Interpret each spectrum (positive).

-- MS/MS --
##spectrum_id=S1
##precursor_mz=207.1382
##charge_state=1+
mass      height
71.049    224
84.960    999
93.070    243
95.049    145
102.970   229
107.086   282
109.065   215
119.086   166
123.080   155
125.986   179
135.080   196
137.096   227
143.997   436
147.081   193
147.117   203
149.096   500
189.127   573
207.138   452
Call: The ion is C13H19O2+. It comes off at 4.1 min.
Annotated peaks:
71.049: C4H7O+
93.070: C7H9+
95.049: C6H7O+
107.086: C8H11+
109.065: C7H9O+ loss of C6H10O
119.086: C9H11+ loss of C4H8O2
135.080: C9H11O+ loss of C4H8O
137.096: C9H13O+ loss of C4H6O
147.081: C10H11O+ loss of C3H8O
149.096: C10H13O+ loss of C3H6O
189.127: C13H17O+ loss of H2O
207.138: C13H19O2+ (precursor)

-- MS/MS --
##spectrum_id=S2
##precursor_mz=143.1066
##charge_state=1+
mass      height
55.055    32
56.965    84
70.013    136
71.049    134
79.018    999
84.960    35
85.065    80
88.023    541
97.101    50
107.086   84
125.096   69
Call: C8H15O2+; most likely C8H14O2 as [M+H]+. No structure assigned. Some main peaks are unassigned, so the spectrum may be mixed. It comes off at 4.1 min.

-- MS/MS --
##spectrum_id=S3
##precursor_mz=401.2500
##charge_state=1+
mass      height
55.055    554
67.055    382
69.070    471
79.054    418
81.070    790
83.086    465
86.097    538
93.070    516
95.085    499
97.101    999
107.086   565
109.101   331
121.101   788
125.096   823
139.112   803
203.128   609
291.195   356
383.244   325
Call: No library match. No formula scored well. Low-mass fragments fit 109.101 C8H13+, 107.086 C8H11+, 97.101 C7H13+, 95.085 C7H11+, 93.070 C7H9+, 86.097 C5H12N+, 83.086 C6H11+, 81.070 C6H9+, 79.054 C6H7+, 69.070 C5H9+, 67.055 C5H7+, 55.055 C4H7+. Commonly read as 86.097 (leucine or isoleucine immonium), though other structures fit. It comes off at 4.1 min.

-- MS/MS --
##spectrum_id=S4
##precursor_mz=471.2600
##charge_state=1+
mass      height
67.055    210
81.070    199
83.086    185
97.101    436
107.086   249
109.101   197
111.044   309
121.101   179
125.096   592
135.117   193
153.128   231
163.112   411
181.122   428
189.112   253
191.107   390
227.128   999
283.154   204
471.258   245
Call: Tentative composition C24H39O9+. It comes off at 4.1 min.
Annotated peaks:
67.055: C5H7+
81.070: C6H9+
83.086: C6H11+
97.101: C7H13+
107.086: C8H11+
109.101: C8H13+
111.044: C6H7O2+
153.128: C10H17O+
163.112: C11H15O+
181.122: C11H17O2+
189.112: C9H17O4+
191.107: C12H15O2+
227.128: C12H19O4+
283.154: C15H23O5+
471.258: C24H39O9+ (precursor)

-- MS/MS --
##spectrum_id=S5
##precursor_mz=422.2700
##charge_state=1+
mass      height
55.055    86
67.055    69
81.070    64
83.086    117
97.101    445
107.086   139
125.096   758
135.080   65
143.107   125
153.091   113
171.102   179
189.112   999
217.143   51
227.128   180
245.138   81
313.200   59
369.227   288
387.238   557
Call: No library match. No formula scored well. Low-mass fragments fit 107.086 C8H11+, 97.101 C7H13+, 83.086 C6H11+, 81.070 C6H9+, 67.055 C5H7+, 55.055 C4H7+. It comes off at 4.1 min.

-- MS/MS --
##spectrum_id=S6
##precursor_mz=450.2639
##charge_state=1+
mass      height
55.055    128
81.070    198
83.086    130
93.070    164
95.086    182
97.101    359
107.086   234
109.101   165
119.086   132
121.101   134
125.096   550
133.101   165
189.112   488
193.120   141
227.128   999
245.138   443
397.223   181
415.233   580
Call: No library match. No formula scored well. Low-mass fragments fit 119.086 C9H11+, 109.101 C8H13+, 107.086 C8H11+, 97.101 C7H13+, 95.086 C7H11+, 93.070 C7H9+, 83.086 C6H11+, 81.070 C6H9+, 55.055 C4H7+. It comes off at 4.1 min.

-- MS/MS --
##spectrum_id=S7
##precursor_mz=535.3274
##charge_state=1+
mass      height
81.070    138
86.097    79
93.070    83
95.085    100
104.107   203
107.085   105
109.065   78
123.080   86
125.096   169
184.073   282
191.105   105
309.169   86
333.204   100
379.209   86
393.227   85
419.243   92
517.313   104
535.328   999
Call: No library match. No formula scored well. Low-mass fragments fit 107.085 C8H11+, 104.107 C5H14NO+, 95.085 C7H11+, 93.070 C7H9+, 86.097 C5H12N+, 81.070 C6H9+. Commonly read as 104.107 (choline), though other structures fit. It comes off at 4.1 min.

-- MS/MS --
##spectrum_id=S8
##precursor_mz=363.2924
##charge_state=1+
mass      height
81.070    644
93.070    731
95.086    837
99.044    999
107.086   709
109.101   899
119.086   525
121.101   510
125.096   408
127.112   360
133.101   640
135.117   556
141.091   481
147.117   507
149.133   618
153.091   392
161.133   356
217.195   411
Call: Tentative composition C23H39O3+. It comes off at 4.1 min.
Annotated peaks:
81.070: C6H9+
93.070: C7H9+
95.086: C7H11+
99.044: C5H7O2+
107.086: C8H11+
109.101: C8H13+
119.086: C9H11+
127.112: C8H15O+
141.091: C8H13O2+
149.133: C11H17+
153.091: C9H13O2+
161.133: C12H17+
217.195: C16H25+

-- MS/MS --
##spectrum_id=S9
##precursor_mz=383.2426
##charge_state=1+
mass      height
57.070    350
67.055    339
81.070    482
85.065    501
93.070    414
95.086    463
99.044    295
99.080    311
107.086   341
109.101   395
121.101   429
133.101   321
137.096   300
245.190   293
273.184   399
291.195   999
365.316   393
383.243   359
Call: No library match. No formula scored well. Low-mass fragments fit 109.101 C8H13+, 107.086 C8H11+, 95.086 C7H11+, 93.070 C7H9+, 81.070 C6H9+, 67.055 C5H7+, 57.070 C4H9+. It comes off at 4.1 min.

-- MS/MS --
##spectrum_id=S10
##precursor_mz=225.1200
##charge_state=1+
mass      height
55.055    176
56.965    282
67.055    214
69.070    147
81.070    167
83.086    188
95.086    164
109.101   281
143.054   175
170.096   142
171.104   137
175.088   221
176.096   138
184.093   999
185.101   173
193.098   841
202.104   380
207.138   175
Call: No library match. No formula scored well. Low-mass fragments fit 95.086 C7H11+, 83.086 C6H11+, 81.070 C6H9+, 69.070 C5H9+, 67.055 C5H7+, 55.055 C4H7+. It comes off at 4.1 min.

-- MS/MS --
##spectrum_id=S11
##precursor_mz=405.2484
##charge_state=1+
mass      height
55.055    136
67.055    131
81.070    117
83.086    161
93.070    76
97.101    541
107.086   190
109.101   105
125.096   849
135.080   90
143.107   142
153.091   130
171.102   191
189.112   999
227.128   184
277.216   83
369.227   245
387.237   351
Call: Tentative composition C20H37O8+. It comes off at 4.1 min.
Annotated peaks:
55.055: C4H7+
67.055: C5H7+
81.070: C6H9+
83.086: C6H11+
93.070: C7H9+
97.101: C7H13+
107.086: C8H11+
109.101: C8H13+
135.080: C9H11O+
143.107: C8H15O2+
153.091: C9H13O2+
171.102: C9H15O3+
189.112: C9H17O4+
227.128: C12H19O4+
277.216: C18H29O2+
369.227: C20H33O6+ loss of 2 H2O
387.237: C20H35O7+ loss of H2O

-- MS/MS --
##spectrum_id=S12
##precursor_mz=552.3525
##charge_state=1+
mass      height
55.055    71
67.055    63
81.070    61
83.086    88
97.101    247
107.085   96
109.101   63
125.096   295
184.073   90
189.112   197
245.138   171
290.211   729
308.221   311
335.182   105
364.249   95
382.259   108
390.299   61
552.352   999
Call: Tentative composition C30H50NO8+. This scan alone may not settle the call. It comes off at 4.1 min.
Annotated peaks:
55.055: C4H7+
67.055: C5H7+
81.070: C6H9+
83.086: C6H11+
97.101: C7H13+
107.085: C8H11+
109.101: C8H13+
184.073: C9H12O4+•
189.112: C9H17O4+
245.138: C12H21O5+
290.211: C18H28NO2+
308.221: C18H30NO3+
364.249: C21H34NO4+
382.259: C21H36NO5+
390.299: C24H40NO3+
552.352: C30H50NO8+ (precursor)

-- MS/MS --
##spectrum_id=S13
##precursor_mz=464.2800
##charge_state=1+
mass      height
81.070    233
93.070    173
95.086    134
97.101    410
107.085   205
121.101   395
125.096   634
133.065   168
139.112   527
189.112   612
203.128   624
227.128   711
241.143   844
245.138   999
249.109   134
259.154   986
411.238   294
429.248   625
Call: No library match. No formula scored well. Low-mass fragments fit 107.085 C8H11+, 97.101 C7H13+, 95.086 C7H11+, 93.070 C7H9+, 81.070 C6H9+. It comes off at 4.2 min.

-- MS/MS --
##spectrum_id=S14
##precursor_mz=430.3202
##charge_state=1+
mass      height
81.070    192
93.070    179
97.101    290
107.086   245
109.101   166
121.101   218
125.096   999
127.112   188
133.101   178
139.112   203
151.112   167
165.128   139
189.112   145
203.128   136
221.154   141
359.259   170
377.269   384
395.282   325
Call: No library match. No formula scored well. Mass differences fit H2O + NH3 to 395.282. Low-mass fragments fit 109.101 C8H13+, 107.086 C8H11+, 97.101 C7H13+, 93.070 C7H9+, 81.070 C6H9+. It comes off at 4.2 min.

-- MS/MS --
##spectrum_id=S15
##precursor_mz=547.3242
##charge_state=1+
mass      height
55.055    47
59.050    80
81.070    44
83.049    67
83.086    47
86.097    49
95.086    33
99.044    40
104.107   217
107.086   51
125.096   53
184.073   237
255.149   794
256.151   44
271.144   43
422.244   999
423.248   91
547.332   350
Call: Tentative composition C32H43N4O4+. This scan alone may not settle the call. It comes off at 4.2 min.
Annotated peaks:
55.055: C4H7+
59.050: C3H7O+
81.070: C6H9+
83.049: C5H7O+
83.086: C6H11+
86.097: C5H12N+
99.044: C5H7O2+
104.107: C5H14NO+
107.086: C8H11+
255.149: C16H19N2O+
271.144: C16H19N2O2+
422.244: C25H32N3O3+
547.332: C32H43N4O4+ (precursor)

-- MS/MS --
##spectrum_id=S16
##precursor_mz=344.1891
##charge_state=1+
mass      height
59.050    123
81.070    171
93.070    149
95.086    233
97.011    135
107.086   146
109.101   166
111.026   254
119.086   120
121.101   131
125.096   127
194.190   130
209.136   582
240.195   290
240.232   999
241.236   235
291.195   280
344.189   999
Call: Tentative composition C17H30NO4S+. This scan alone may not settle the call. It comes off at 4.2 min.
Annotated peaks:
59.050: C3H7O+
81.070: C6H9+
93.070: C7H9+
95.086: C7H11+
97.011: C5H5S+
107.086: C8H11+
109.101: C8H13+
111.026: C6H7S+
119.086: C9H11+
194.190: C13H24N+
209.136: C13H21S+
240.195: C14H26NO2+
240.232: C15H30NO+
344.189: C17H30NO4S+ (precursor)

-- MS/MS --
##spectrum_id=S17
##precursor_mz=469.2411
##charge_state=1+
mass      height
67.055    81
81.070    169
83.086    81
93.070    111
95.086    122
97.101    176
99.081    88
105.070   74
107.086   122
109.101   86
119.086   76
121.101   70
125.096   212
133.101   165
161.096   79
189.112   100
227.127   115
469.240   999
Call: Tentative composition C22H38NaO9+. It comes off at 4.2 min.
Annotated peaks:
67.055: C5H7+
81.070: C6H9+
83.086: C6H11+
93.070: C7H9+
95.086: C7H11+
97.101: C7H13+
99.081: C6H11O+
105.070: C8H9+
107.086: C8H11+
109.101: C8H13+
119.086: C9H11+
161.096: C11H13O+
189.112: C9H17O4+
227.127: C12H19O4+
469.240: C22H38NaO9+ (precursor)

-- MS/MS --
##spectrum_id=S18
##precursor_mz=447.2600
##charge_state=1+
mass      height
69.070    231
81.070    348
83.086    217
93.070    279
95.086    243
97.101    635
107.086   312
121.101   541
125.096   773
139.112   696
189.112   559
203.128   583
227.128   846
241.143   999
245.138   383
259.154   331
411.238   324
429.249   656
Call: Tentative composition C22H39O9+. It comes off at 4.2 min.
Annotated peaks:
69.070: C5H9+
81.070: C6H9+
83.086: C6H11+
93.070: C7H9+
95.086: C7H11+
97.101: C7H13+
107.086: C8H11+
139.112: C9H15O+
189.112: C9H17O4+
203.128: C10H19O4+
227.128: C12H19O4+
241.143: C13H21O4+
245.138: C12H21O5+
259.154: C13H23O5+
411.238: C22H35O7+ loss of 2 H2O
429.249: C22H37O8+ loss of H2O

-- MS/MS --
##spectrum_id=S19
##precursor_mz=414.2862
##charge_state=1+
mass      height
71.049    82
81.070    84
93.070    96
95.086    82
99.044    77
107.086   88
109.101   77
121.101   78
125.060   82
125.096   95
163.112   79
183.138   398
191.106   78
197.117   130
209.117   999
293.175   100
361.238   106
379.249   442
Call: C22H40NO6+; most likely C22H36O6 as [M+NH4]+. No structure assigned. This scan alone may not settle the call. It comes off at 4.2 min.
Annotated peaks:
71.049: C4H7O+
81.070: C6H9+
93.070: C7H9+
95.086: C7H11+
99.044: C5H7O2+
107.086: C8H11+
109.101: C8H13+
125.060: C7H9O2+
163.112: C11H15O+
183.138: C11H19O2+
191.106: C12H15O2+
197.117: C11H17O3+
209.117: C12H17O3+
361.238: C22H33O4+ loss of 2 H2O + NH3
379.249: C22H35O5+ loss of H2O + NH3

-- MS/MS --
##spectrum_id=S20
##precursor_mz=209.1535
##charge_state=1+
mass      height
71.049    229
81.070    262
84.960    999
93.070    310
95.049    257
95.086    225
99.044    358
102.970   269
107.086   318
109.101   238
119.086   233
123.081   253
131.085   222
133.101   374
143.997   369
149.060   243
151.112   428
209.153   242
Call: C13H21O2+; most likely C13H20O2 as [M+H]+. No structure assigned. It comes off at 4.3 min.
Possible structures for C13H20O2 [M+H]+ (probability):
CC(=O)C=CC12OC1(C)CCCC2(C)C 10%
CC(=O)C=CC1C(C)=CC(O)CC1(C)C 6%
something else 84%
Annotated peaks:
71.049: C4H7O+
81.070: C6H9+
93.070: C7H9+
95.049: C6H7O+
95.086: C7H11+
99.044: C5H7O2+
107.086: C8H11+
109.101: C8H13+
119.086: C9H11+ loss of C4H10O2
131.085: C10H11+ loss of C3H10O2
151.112: C10H15O+ loss of C3H6O
209.153: C13H21O2+ (precursor)

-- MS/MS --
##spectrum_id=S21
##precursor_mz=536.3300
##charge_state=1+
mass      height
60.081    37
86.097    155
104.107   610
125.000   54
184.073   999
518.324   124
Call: Tentatively the lipid LPC 18:2;O (C26H50NO8P, [M+H]+). It comes off at 4.3 min.
Annotated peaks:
86.097: C5H12N+
104.107: C5H14NO+
125.000: C2H6O4P+
184.073: C5H15NO4P+
518.324: C26H49NO7P+ loss of H2O

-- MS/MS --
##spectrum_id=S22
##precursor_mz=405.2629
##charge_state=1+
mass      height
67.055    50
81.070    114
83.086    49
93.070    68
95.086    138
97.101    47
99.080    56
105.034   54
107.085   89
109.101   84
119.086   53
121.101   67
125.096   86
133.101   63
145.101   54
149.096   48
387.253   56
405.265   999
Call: The ion is C24H37O5+. This scan alone may not settle the call. It comes off at 4.3 min.
Annotated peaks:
67.055: C5H7+
81.070: C6H9+
83.086: C6H11+
93.070: C7H9+
95.086: C7H11+
97.101: C7H13+
99.080: C6H11O+
105.034: C7H5O+
107.085: C8H11+
109.101: C8H13+
119.086: C9H11+
149.096: C10H13O+
387.253: C24H35O4+ loss of H2O
405.265: C24H37O5+ (precursor)

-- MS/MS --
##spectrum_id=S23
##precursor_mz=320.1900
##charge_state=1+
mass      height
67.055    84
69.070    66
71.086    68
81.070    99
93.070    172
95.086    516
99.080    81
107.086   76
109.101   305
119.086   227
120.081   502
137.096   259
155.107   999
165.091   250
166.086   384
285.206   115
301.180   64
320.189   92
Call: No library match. Tentative formulas, best first: C15H30NO4S+ 0.62. The first would be C15H29NO4S as [M+H]+. Assuming C15H30NO4S+: fragments: 166.086 C9H12NO2+, 165.091 C10H13O2+, 155.107 C9H15O2+, 137.096 C9H13O+, 120.081 C8H10N+, 119.086 C9H11+, 109.101 C8H13+, 107.086 C8H11+, 99.080 C6H11O+, 95.086 C7H11+, 93.070 C7H9+, 81.070 C6H9+, 71.086 C5H11+, 69.070 C5H9+, 67.055 C5H7+. It comes off at 4.3 min.

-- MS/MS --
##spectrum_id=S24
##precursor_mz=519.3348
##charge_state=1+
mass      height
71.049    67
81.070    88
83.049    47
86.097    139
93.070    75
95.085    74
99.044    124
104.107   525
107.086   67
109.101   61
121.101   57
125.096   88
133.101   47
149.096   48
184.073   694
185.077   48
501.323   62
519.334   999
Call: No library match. No formula scored well. Low-mass fragments fit 109.101 C8H13+, 107.086 C8H11+, 104.107 C5H14NO+, 95.085 C7H11+, 93.070 C7H9+, 86.097 C5H12N+, 81.070 C6H9+. Commonly read as 104.107 (choline), though other structures fit. It comes off at 4.3 min.

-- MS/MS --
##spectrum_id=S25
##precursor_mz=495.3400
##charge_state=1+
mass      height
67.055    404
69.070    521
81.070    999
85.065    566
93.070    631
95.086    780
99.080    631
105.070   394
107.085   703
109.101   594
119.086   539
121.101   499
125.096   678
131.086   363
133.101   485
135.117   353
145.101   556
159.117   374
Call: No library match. No formula scored well. Low-mass fragments fit 159.117 C12H15+, 131.086 C10H11+, 119.086 C9H11+, 109.101 C8H13+, 107.085 C8H11+, 105.070 C8H9+, 95.086 C7H11+, 93.070 C7H9+, 81.070 C6H9+, 69.070 C5H9+, 67.055 C5H7+. It comes off at 4.3 min.

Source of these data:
Source: Homo sapiens
Acquired on: Q Exactive
Preparation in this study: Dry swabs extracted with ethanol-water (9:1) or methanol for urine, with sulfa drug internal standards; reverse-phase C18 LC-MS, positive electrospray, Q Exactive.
Method: C18 positive ESI, Q Exactive
Material: feces
Clinical group: healthy
Extract: ethanol-water (9:1)
Dataset: Amerindians UrbanizationGradient
MassIVE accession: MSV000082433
